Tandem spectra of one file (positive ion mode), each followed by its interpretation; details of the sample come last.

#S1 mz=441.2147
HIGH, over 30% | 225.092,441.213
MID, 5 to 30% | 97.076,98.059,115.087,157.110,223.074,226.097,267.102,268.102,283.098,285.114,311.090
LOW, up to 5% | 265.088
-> Best ion formula, uncertain: C23H29N4O5+. This scan alone may not settle the call. Estimated probability 0.73. RT = 3.3 min.
Peak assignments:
- 441.213 = precursor
- 267.102 = C17H15O3+
- 225.092 = C15H13O2+
- 115.087 = C5H11N2O+
- 98.059 = C5H8NO+
- 97.076 = C5H9N2+

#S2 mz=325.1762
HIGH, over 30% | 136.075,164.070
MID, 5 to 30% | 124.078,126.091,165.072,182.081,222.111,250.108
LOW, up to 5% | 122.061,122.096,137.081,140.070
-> Best ion formula, uncertain: C16H25N2O5+. This spectrum alone may not be enough to confirm it. Estimated probability 0.72. RT = 3.2 min.
Peak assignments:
- 250.108 = C13H16NO4+ (C3H9NO lost)
- 182.081 = C9H12NO3+
- 164.070 = C9H10NO2+
- 136.075 = C8H10NO+
- 126.091 = C7H12NO+
- 122.061 = C7H8NO+

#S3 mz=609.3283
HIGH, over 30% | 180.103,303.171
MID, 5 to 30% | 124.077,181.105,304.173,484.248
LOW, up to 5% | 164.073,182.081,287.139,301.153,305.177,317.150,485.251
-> Ion C33H45N4O7+, likely [M+H]+ of C33H44N4O7; structure open. Class: Tetrapyrroles and derivatives. Estimated probability 0.87. RT = 4.4 min.
Candidates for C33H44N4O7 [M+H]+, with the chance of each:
- CCC1=C(C)C(Cc2[nH]c(Cc3[nH]c(CC4NC(=O)C(C)=C4CCO)c(C)c3CCC(=O)O)c(CCC(=O)O)c2C)NC1=O: 0.30
- CC=C1C(=O)NC(Cc2[nH]c(Cc3[nH]c(=CC4NC(=O)C(C)C4CC)c(=CO)c3CCC(=O)O)c(CCC(=O)O)c2C)C1C: 0.04
- CCC1C(=O)NC(Cc2[nH]c(Cc3[nH]c(C=C4NC(=O)C(C)C4CC)c(C)c3CCC(=O)O)c(CCC(=O)O)c2C)C1=CO: 0.04
- other: 0.62
Peak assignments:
- 484.248 = C31H34NO4+
- 317.150 = C17H21N2O4+
- 303.171 = C17H23N2O3+
- 182.081 = C9H12NO3+
- 180.103 = C10H14NO2+

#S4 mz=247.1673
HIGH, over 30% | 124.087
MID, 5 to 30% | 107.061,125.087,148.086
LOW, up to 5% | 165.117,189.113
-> Best ion formula, uncertain: C12H19N6+. Estimated probability 0.74. RT = 12.2 min.
Peak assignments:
- 148.086 = C8H10N3+ (C4H9N3 lost)
- 124.087 = C6H10N3+
- 107.061 = C6H7N2+

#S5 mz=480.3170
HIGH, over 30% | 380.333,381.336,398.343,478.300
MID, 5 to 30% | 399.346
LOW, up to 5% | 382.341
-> Best ion formula, uncertain: C27H46NO4S+. This scan alone may not settle the call. RT = 4.4 min

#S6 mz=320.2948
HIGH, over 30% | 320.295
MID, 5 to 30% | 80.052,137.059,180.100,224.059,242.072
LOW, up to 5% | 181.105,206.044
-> Best ion formula, uncertain: C21H38NO+. This scan alone may not settle the call. RT = 5.4 min

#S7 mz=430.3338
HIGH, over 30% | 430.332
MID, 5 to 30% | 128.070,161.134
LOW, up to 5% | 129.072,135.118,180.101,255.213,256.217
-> Ion formula C27H44NO3+; adduct and structure open. This scan alone may not settle the call. RT = 4.2 min

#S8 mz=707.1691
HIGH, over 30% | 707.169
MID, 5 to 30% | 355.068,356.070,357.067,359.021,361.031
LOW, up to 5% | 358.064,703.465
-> Likely siloxane background ion. This scan alone may not settle the call. Estimated probability 0.93. RT = 9.5 min

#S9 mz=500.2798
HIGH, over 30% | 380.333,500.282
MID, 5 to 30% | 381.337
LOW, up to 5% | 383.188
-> Best ion formula, uncertain: C27H43NNaO4S+. Some main peaks are unassigned, so the spectrum may be mixed. RT = 4.4 min

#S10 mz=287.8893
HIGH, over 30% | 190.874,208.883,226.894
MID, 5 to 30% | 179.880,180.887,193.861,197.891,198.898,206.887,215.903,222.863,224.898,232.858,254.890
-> Likely inorganic or metal-containing ion. Estimated probability 0.80. RT = 12.4 min

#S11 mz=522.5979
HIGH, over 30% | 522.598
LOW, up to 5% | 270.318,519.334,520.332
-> Best ion formula, uncertain: C36H76N+. RT = 5.8 min

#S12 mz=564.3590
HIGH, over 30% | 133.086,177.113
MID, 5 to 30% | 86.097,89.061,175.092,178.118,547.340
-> Best ion formula, uncertain: C24H54NO13+. This scan alone may not settle the call. RT = 3.3 min

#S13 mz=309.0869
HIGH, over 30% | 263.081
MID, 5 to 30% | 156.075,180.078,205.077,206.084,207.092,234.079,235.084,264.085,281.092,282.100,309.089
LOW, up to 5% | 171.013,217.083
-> Likely Flazin, O=C(O)c1cc2c([nH]c3ccccc32)c(-c2ccc(CO)o2)n1 (C17H12N2O4, [M+H]+). Class: Harmala alkaloids. Estimated probability 0.80. RT = 4.0 min.
Candidates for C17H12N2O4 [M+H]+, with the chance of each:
- Flazin, O=C(O)c1cc2c([nH]c3ccccc32)c(-c2ccc(CO)o2)n1: 0.80
- other: 0.20
Peak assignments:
- 309.089 = precursor
- 281.092 = C16H13N2O3+ (CO lost)
- 263.081 = C16H11N2O2+ (CH2O2 lost)
- 207.092 = C14H11N2+
- 206.084 = C14H10N2+•

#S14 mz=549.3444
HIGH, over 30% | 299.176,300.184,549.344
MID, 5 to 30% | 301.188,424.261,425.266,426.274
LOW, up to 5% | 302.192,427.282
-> Ion C32H45N4O4+, likely [M+H]+ of C32H44N4O4; structure open. Class: Tetrapyrroles and derivatives. This scan alone may not settle the call. Estimated probability 0.89. RT = 4.6 min.
Peak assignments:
- 549.344 = precursor
- 426.274 = C25H36N3O3+
- 425.266 = C25H35N3O3+•
- 300.184 = C18H24N2O2+•
- 299.176 = C18H23N2O2+

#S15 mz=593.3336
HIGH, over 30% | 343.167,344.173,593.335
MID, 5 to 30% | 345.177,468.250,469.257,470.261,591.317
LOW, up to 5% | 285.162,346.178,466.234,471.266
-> Ion C33H45N4O6+, likely [M+H]+ of C33H44N4O6; structure open. Class: Tetrapyrroles and derivatives. Estimated probability 0.88. RT = 4.1 min.
Candidates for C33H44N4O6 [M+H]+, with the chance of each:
- CCC1=C(C)C(=O)NC1CC1=NC(=Cc2[nH]c(CC3NC(=O)C(CC)C3C)c(C)c2CCC(=O)O)C(CCC(=O)O)=C1C (in silico): 0.12
- CCC=C(C)C(Cc1[nH]c(C=C2N=C(CC3NC(=O)C(C)=C3CC)C(C)=C2CCC(=O)O)c(CCC(=O)O)c1C)NC=O: 0.04
- other: 0.84
Peak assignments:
- 593.335 = precursor
- 469.257 = C26H35N3O5+•
- 344.173 = C19H24N2O4+•
- 343.167 = C22H21N3O+•

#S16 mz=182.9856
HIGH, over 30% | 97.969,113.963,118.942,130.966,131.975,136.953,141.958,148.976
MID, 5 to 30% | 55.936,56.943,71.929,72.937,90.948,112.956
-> Likely inorganic or metal-containing ion. Estimated probability 0.80. RT = 12.4 min

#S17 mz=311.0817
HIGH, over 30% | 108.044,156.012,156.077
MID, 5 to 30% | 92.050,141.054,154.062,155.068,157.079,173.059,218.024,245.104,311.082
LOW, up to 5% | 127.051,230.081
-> Likely Sulfadimethoxine, COc1cc(NS(=O)(=O)c2ccc(N)cc2)nc(OC)n1 (C12H14N4O4S, [M+H]+). Class: Benzene and substituted derivatives. Estimated probability 0.79. RT = 3.8 min.
Candidates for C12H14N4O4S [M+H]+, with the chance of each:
- Sulfadimethoxine, COc1cc(NS(=O)(=O)c2ccc(N)cc2)nc(OC)n1: 0.79
- sulphamoprine, COc1cc(OC)nc(NS(=O)(=O)c2ccc(N)cc2)n1: 0.09
- Sulfadoxine, COc1ncnc(NS(=O)(=O)c2ccc(N)cc2)c1OC: 0.05
- other: 0.07
Peak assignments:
- 311.082 = precursor
- 245.104 = C12H13N4O2+ (H2O2S lost)
- 218.024 = C6H8N3O4S+ (piece *S(=O)(=O)Nc1cc(OC)nc(OC)n1)
- 156.077 = C6H10N3O2+ (piece *Nc1cc(OC)nc(OC)n1)
- 156.012 = C6H6NO2S+ (piece *S(=O)(=O)c1ccc(N)cc1)
- 154.062 = C6H8N3O2+ (piece *Nc1cc(OC)nc(OC)n1)
- 108.044 = C6H6NO+
- 92.050 = C6H6N+ (piece *c1ccc(N)cc1)

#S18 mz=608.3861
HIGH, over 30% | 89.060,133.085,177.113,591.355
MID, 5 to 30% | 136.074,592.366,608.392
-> C26H54O14, seen as [M+NH4]+; assigned to HO-PEG13-OH, OCCOCCOCCOCCOCCOCCOCCOCCOCCOCCOCCOCCOCCO. Class: Organooxygen compounds. This scan alone may not settle the call. Estimated probability 0.93. RT = 3.4 min.
Candidates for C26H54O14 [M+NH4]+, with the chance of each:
- HO-PEG13-OH, OCCOCCOCCOCCOCCOCCOCCOCCOCCOCCOCCOCCOCCO: 0.93
- other: 0.07
Peak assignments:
- 608.392 = precursor
- 177.113 = C8H17O4+ (piece *CCOCCOCCOCCO)
- 133.085 = C6H13O3+ (piece *CCOCCOCCO)
- 89.060 = C4H9O2+ (piece *CCOCCO)

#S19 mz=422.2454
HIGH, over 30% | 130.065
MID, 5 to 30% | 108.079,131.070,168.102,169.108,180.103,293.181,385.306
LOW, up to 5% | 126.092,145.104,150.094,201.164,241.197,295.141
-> Ion C25H32N3O3+, likely [M+H]+ of C25H31N3O3; structure open. Estimated probability 0.89. RT = 5.1 min.
Peak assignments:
- 180.103 = C10H14NO2+
- 168.102 = C9H14NO2+
- 130.065 = C9H8N+

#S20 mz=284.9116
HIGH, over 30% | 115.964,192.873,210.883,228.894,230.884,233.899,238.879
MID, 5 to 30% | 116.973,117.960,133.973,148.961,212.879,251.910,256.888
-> Likely inorganic or metal-containing ion. Estimated probability 0.80. RT = 11.0 min

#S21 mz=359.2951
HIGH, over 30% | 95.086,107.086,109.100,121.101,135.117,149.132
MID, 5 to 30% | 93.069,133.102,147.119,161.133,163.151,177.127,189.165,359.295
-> Tentatively Lithocholic acid, CC(CCC(=O)O)C1CCC2C3CCC4CC(O)CCC4(C)C3CCC12C (C24H40O3, [M+H-H2O]+). Class: Steroids and steroid derivatives. Estimated probability 0.60. RT = 6.9 min.
Candidates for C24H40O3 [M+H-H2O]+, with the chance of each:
- Lithocholic acid, CC(CCC(=O)O)C1CCC2C3CCC4CC(O)CCC4(C)C3CCC12C: 0.60
- CC(CCC(=O)O)C1CCC2C3CCC4CCCC(O)C4(C)C3CCC12C: 0.04
- 7alpha-Hydroxy-5beta-cholan-24-oic Acid, CC(CCC(=O)O)C1CCC2C3C(O)CC4CCCCC4(C)C3CCC12C: 0.03
- other: 0.33
Peak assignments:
- 359.295 = precursor
- 189.165 = C14H21+
- 177.127 = C12H17O+
- 161.133 = C12H17+
- 149.132 = C11H17+
- 135.117 = C10H15+
- 133.102 = C10H13+
- 121.101 = C9H13+
- 107.086 = C8H11+
- 95.086 = C7H11+
- 93.069 = C7H9+

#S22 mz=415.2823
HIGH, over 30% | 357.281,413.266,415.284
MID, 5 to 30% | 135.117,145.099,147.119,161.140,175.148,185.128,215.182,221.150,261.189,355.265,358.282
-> Ion formula C24H40NaO4+; adduct and structure open. RT = 6.0 min

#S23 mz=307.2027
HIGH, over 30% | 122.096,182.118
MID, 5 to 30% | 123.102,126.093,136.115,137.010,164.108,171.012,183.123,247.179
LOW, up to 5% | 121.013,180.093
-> Best ion formula, uncertain: C17H27N2O3+. Estimated probability 0.51. RT = 4.3 min.
Peak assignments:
- 182.118 = C10H16NO2+
- 164.108 = C10H14NO+
- 122.096 = C8H12N+

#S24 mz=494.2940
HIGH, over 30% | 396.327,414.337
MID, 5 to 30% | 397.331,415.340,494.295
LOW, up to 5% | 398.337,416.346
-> Ion C27H44NO5S+, likely [M+H]+ of C27H43NO5S; structure open. Estimated probability 0.81. RT = 4.2 min.
Peak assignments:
- 494.295 = precursor
- 414.337 = C27H44NO2+ (SO3 lost)
- 396.327 = C27H42NO+ (H2O4S lost)

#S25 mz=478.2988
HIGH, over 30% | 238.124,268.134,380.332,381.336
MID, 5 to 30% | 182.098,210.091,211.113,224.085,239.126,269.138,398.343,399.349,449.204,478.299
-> Best ion formula, uncertain: C27H44NO4S+. This scan alone may not settle the call. Estimated probability 0.68. RT = 4.4 min.
Peak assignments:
- 478.299 = precursor
- 398.343 = C27H44NO+ (SO3 lost)
- 380.332 = C27H42N+ (H2O4S lost)
- 210.091 = C14H12NO+

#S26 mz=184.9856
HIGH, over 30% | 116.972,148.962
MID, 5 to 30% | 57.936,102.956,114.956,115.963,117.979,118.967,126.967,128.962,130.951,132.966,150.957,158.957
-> Likely inorganic or metal-containing ion. Estimated probability 0.80. RT = 12.2 min

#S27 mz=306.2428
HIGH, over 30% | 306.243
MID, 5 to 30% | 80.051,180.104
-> Ion formula C19H32NO2+; adduct and structure open. This scan alone may not settle the call. RT = 4.7 min

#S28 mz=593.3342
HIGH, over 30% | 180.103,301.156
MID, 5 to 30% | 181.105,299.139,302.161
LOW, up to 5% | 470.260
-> Ion C33H45N4O6+, likely [M+H]+ of C33H44N4O6; structure open. RT = 6.6 min

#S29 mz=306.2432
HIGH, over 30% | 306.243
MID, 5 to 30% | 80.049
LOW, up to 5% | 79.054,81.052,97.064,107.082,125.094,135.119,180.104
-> Ion formula C19H32NO2+; adduct and structure open. This scan alone may not settle the call. Estimated probability 0.95. RT = 4.7 min.
Peak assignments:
- 306.243 = precursor
- 80.049 = C5H6N+
- 79.054 = C6H7+

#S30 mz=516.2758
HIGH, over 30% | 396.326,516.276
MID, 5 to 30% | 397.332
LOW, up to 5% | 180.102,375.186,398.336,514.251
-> Best ion formula, uncertain: C27H43NNaO5S+. This ion alone may not settle the call. RT = 4.2 min

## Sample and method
Organism or sample type: Homo sapiens
Mass spectrometer: impact
Study design: Fecal samples from patients with Crohn's disease or ulcerative colitis who underwent surgery (ileocolonic resection or colectomy) were profiled by untargeted LC-MS/MS. The design allows comparison of the two inflammatory bowel disease groups.
Treatment: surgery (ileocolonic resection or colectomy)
Clinical group: ulcerative colitis
Material: feces
Title: SEED Grants - IBD Fecal
MassIVE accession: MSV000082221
